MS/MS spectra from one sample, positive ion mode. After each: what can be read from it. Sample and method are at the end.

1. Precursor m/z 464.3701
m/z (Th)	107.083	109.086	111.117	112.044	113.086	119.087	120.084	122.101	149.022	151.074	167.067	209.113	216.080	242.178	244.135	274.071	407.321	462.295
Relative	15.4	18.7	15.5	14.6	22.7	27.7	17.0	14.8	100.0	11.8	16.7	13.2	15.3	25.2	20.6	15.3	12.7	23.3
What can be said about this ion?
Tentative composition C28H50NO4+. A better scan would help confirm this. Eluted at 754 s. CE 35.

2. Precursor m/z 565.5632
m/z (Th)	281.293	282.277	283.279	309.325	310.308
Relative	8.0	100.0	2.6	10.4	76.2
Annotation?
Likely N-[2-(hexadecanoylamino)ethyl]octadecanamide, CCCCCCCCCCCCCCCCCC(=O)NCCNC(=O)CCCCCCCCCCCCCCC or a close isomer (C36H72N2O2, [M+H]+). Class: Fatty Acyls. (p = 0.73). Eluted at 760 s. CE 43.
Ranked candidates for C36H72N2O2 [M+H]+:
- 0.73 N-[2-(hexadecanoylamino)ethyl]octadecanamide, CCCCCCCCCCCCCCCCCC(=O)NCCNC(=O)CCCCCCCCCCCCCCC
- 0.27 other
Fragment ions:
- 310.308 = C20H40NO+
- 309.325 = C20H41N2+
- 282.277 = C18H36NO+
- 281.293 = C18H37N2+

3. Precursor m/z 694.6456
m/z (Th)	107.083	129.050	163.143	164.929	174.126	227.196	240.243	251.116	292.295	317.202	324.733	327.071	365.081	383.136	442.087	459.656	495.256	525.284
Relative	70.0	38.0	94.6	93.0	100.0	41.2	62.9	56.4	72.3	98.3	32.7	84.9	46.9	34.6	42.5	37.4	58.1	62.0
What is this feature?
Tentative composition C47H84NO2+. A better scan would help confirm this. Much of the strong signal is not assigned to this ion. Eluted at 768 s. CE 53.

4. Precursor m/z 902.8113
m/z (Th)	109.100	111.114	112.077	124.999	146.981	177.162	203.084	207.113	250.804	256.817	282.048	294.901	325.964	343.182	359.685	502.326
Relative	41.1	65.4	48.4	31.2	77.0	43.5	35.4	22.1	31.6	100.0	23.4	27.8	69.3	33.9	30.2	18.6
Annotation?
Tentative composition C57H108NO6+. A better scan would help confirm this. Much of the strong signal is not assigned to this ion. Eluted at 761 s. CE 70.

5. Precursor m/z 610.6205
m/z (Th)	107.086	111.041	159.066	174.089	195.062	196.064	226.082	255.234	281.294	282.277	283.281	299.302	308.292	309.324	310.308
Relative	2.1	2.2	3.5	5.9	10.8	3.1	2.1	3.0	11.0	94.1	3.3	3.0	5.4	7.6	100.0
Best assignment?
Formula candidates: C38H80N3O2+, score 0.51. Under C38H80N3O2+: peaks explained: 310.308 C20H40NO+, 309.324 C20H41N2+, 308.292 C20H38NO+, 282.277 C18H36NO+. Eluted at 764 s. CE 46.

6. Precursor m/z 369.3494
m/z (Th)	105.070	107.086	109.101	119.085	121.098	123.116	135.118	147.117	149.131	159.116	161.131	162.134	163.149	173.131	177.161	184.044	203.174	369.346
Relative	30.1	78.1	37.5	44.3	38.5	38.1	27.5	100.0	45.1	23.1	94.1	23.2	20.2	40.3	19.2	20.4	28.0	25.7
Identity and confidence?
Composition C27H45+; not identified further. A better scan would help confirm this. Eluted at 761 s. CE 27.

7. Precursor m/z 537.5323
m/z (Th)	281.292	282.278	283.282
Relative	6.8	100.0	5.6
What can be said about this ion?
Tentatively N-[2-(hexadecanoylamino)ethyl]hexadecanamide, CCCCCCCCCCCCCCCC(=O)NCCNC(=O)CCCCCCCCCCCCCCC or a related isomer (C34H68N2O2, [M+H]+). Class: Fatty Acyls. (p = 0.67). Eluted at 757 s. CE 41.
Ranked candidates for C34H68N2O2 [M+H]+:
- 0.67 N-[2-(hexadecanoylamino)ethyl]hexadecanamide, CCCCCCCCCCCCCCCC(=O)NCCNC(=O)CCCCCCCCCCCCCCC
- 0.33 other
Fragment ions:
- 282.278 = C18H36NO+
- 281.292 = C18H37N2+

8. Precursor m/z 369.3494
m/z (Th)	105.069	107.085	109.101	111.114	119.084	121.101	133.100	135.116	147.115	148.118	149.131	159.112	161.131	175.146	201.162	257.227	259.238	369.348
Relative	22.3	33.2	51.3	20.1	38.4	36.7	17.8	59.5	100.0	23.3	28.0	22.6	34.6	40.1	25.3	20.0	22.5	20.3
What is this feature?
Tentatively 5-beta-cholestan-3-beta,6-beta-diol, CC(C)CCCC(C)C1CCC2C3CC(O)C4CC(O)CCC4(C)C3CCC12C or a related isomer (C27H48O2, [M+H-2H2O]+). (p = 0.63). Eluted at 750 s. CE 27.
Ranked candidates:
- 0.30 Cholesterol, CC(C)CCCC(C)C1CCC2C3CC=C4CC(O)CCC4(C)C3CCC12C as [M+H-H2O]+
- 0.05 5-beta-cholestan-3-beta,6-beta-diol, CC(C)CCCC(C)C1CCC2C3CC(O)C4CC(O)CCC4(C)C3CCC12C as [M+H-2H2O]+
- 0.65 other
Fragment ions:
- 369.348 = C27H45+ precursor
- 201.162 = C15H21+
- 175.146 = C13H19+
- 161.131 = C12H17+
- 149.131 = C11H17+
- 147.115 = C11H15+
- 135.116 = C10H15+
- 133.100 = C10H13+
- 121.101 = C9H13+
- 119.084 = C9H11+
- 109.101 = C8H13+
- 107.085 = C8H11+
- 105.069 = C8H9+

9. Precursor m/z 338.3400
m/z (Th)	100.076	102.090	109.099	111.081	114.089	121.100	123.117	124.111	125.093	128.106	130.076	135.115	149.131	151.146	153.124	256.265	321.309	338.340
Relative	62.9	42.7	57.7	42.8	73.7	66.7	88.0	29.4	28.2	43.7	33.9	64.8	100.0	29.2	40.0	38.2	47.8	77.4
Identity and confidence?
Composition C22H44NO+; not identified further. A better scan would help confirm this. Eluted at 750 s. CE 24.6.

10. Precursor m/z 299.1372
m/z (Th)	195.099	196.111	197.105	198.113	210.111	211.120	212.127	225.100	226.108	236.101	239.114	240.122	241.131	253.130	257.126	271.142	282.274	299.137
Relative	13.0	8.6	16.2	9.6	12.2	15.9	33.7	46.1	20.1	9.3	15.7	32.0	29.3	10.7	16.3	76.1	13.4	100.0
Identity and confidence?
Likely formula C17H18N2O3 ([M+H]+, ion C17H19N2O3+). A better scan would help confirm this. (p = 0.75). Eluted at 762 s. CE 21.
Fragment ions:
- 299.137 = C17H19N2O3+ precursor
- 271.142 = C16H19N2O2+
- 257.126 = C15H17N2O2+
- 241.131 = C15H17N2O+
- 226.108 = C14H14N2O+•
- 225.100 = C14H13N2O+
- 211.120 = C14H15N2+
- 210.111 = C11H16NO3+
- 198.113 = C13H14N2+•
- 197.105 = C13H13N2+
- 196.111 = C14H14N+
- 195.099 = C11H15O3+

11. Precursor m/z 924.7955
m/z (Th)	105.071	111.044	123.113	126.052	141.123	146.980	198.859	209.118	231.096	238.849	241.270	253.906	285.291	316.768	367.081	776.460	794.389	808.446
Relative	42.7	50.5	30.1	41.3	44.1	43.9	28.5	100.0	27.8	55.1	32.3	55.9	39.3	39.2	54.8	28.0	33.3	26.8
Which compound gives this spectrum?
Tentative composition C59H106NO6+. Much of the strong signal is not assigned to this ion. Eluted at 765 s. CE 72.

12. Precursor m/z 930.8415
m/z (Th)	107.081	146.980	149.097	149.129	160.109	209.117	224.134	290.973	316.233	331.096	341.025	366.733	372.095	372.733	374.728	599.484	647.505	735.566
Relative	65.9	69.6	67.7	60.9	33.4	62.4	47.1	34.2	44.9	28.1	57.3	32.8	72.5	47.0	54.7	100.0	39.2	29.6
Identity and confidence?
Tentative composition C59H112NO6+. A better scan would help confirm this. Much of the strong signal is not assigned to this ion. Eluted at 754 s. CE 72.

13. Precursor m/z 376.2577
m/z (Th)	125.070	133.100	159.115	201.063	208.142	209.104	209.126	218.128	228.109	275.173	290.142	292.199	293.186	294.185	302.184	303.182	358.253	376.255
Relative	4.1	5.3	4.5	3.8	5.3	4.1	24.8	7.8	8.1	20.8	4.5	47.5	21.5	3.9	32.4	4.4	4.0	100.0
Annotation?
Tentatively CC(C)(C)C(=O)Nc1cc(NC(=O)C(C)(C)C)cc(NC(=O)C(C)(C)C)c1 or a related isomer (C21H33N3O3, [M+H]+). (p = 0.52). Eluted at 754 s. CE 28.
Ranked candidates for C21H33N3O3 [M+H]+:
- 0.37 CC(C)(C)C(=O)Nc1cc(NC(=O)C(C)(C)C)cc(NC(=O)C(C)(C)C)c1
- 0.04 N-[3,5-bis(2-methylbutanoylamino)phenyl]-2-methylbutanamide, CCC(C)C(=O)Nc1cc(NC(=O)C(C)CC)cc(NC(=O)C(C)CC)c1
- 0.59 other
Fragment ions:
- 376.255 = C21H34N3O3+ precursor
- 302.184 = C17H24N3O2+
- 293.186 = C19H23N3+•
- 292.199 = C16H26N3O2+
- 275.173 = C16H23N2O2+
- 218.128 = C12H16N3O+
- 209.126 = C11H17N2O2+
- 208.142 = C11H18N3O+
- 201.063 = C11H9N2O2+
- 159.115 = C12H15+
- 133.100 = C10H13+
- 125.070 = C6H9N2O+

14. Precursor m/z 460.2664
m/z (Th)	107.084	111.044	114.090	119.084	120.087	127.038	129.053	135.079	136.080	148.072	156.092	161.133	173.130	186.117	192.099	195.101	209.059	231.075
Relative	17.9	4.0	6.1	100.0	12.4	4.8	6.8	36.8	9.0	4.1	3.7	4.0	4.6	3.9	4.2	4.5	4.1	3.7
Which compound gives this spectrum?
Tentative composition C26H38NO6+. (p = 0.72). Eluted at 759 s. CE 34.
Fragment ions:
- 192.099 = C11H14NO2+
- 173.130 = C13H17+
- 135.079 = C9H11O+
- 129.053 = C6H9O3+
- 127.038 = C6H7O3+
- 119.084 = C9H11+
- 107.084 = C8H11+

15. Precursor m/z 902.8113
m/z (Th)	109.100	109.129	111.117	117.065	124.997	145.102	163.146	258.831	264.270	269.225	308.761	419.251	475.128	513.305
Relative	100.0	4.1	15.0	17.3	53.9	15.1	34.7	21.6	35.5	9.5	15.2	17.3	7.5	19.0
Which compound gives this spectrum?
Likely formula C57H104O6 ([M+NH4]+, ion C57H108NO6+). Eluted at 750 s. CE 70.

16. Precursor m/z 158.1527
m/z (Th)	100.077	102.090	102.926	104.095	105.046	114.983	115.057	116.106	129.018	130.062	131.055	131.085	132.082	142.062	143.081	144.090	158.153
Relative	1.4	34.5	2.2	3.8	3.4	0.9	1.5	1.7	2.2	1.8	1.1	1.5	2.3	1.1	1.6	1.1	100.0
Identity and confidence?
Composition C9H20NO+; not identified further. A better scan would help confirm this. (p = 0.91). Eluted at 768 s. CE 10.
Fragment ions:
- 158.153 = C9H20NO+ precursor
- 116.106 = C6H14NO+
- 102.090 = C5H12NO+

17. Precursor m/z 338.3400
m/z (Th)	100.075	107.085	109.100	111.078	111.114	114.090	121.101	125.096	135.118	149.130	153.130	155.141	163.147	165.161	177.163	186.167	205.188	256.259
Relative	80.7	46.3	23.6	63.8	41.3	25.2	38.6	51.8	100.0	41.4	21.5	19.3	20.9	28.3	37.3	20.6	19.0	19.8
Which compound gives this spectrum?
Composition C22H44NO+; not identified further. A better scan would help confirm this. Eluted at 760 s. CE 24.6.

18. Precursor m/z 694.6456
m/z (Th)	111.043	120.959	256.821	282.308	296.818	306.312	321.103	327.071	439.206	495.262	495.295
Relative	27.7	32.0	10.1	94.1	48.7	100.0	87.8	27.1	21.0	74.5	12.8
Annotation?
Tentative composition C47H84NO2+. A better scan would help confirm this. Much of the strong signal is not assigned to this ion. Eluted at 757 s. CE 53.

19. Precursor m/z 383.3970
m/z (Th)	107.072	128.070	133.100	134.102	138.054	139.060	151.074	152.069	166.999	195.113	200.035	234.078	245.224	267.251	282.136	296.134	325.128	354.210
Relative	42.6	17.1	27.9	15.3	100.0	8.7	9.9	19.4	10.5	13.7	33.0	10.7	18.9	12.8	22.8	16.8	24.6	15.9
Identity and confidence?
By mass alone: 152.069 C8H10NO2+, 151.074 C9H11O2+, 138.054 C7H8NO2+, 133.100 C10H13+, 128.070 C6H10NO2+. Eluted at 757 s. CE 28.

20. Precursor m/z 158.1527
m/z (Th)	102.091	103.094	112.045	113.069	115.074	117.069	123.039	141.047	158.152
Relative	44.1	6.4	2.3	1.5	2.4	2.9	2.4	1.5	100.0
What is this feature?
Likely formula C9H19NO ([M+H]+, ion C9H20NO+). A better scan would help confirm this. (p = 0.92). Eluted at 758 s. CE 10.
Ranked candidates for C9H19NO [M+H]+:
- 0.05 N-(2-methylpropyl)pentanamide, CCCCC(=O)NCC(C)C
- 0.03 N,N-dibutylformamide, CCCCN(C=O)CCCC
- 0.03 3-methyl-N-(2-methylpropyl)butanamide, CC(C)CNC(=O)CC(C)C
- 0.89 other
Fragment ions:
- 158.152 = C9H20NO+ precursor
- 102.091 = C5H12NO+

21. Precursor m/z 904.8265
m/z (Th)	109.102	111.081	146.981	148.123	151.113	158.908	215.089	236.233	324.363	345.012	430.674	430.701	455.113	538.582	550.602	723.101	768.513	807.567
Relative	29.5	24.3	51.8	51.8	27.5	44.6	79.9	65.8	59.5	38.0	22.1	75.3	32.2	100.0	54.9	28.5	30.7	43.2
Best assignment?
Tentative composition C57H110NO6+. A better scan would help confirm this. Eluted at 750 s. CE 70.

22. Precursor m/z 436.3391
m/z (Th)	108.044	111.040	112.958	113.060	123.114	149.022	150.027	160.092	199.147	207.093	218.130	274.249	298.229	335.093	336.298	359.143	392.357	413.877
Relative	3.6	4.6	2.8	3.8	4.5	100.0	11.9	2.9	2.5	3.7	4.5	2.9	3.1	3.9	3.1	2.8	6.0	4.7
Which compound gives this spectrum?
Likely formula C26H42O4 ([M+NH4]+, ion C26H46NO4+). A better scan would help confirm this. (p = 0.78). Eluted at 764 s. CE 32.
Ranked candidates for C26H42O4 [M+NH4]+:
- 0.07 Dinonyl phthalate, CCCCCCCCCOC(=O)c1ccccc1C(=O)OCCCCCCCCC
- 0.03 dinonan-2-yl benzene-1,3-dicarboxylate, CCCCCCCC(C)OC(=O)c1cccc(C(=O)OC(C)CCCCCCC)c1
- 0.90 other
Fragment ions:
- 149.022 = C8H5O3+

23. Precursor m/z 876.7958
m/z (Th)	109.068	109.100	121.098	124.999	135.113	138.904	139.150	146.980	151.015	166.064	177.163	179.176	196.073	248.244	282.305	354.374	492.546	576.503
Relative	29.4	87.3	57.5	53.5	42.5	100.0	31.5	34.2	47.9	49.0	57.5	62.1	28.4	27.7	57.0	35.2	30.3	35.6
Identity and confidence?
Tentative composition C55H106NO6+. A better scan would help confirm this. Much of the strong signal is not assigned to this ion. Eluted at 751 s. CE 68.

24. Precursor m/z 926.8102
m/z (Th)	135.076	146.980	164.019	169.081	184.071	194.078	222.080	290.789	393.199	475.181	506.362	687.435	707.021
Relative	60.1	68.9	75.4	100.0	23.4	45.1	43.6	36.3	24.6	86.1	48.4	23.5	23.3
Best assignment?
Tentative composition C59H108NO6+. A better scan would help confirm this. Eluted at 757 s. CE 72.

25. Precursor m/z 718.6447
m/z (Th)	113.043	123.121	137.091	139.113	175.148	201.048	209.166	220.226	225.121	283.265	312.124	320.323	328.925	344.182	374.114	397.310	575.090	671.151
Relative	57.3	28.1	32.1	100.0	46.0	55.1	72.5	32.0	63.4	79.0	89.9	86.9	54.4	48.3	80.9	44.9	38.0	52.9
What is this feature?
Tentative composition C49H84NO2+. A better scan would help confirm this. Much of the strong signal is not assigned to this ion. Eluted at 754 s. CE 55.

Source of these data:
Organism or sample type: Homo sapiens
Mass spectrometer: Agilent 6550 QTOF
Method: RPLC positive mode
Material: follicular fluid
Sample metadata: sample source: Follicular fluid; fertility status: Control
Study: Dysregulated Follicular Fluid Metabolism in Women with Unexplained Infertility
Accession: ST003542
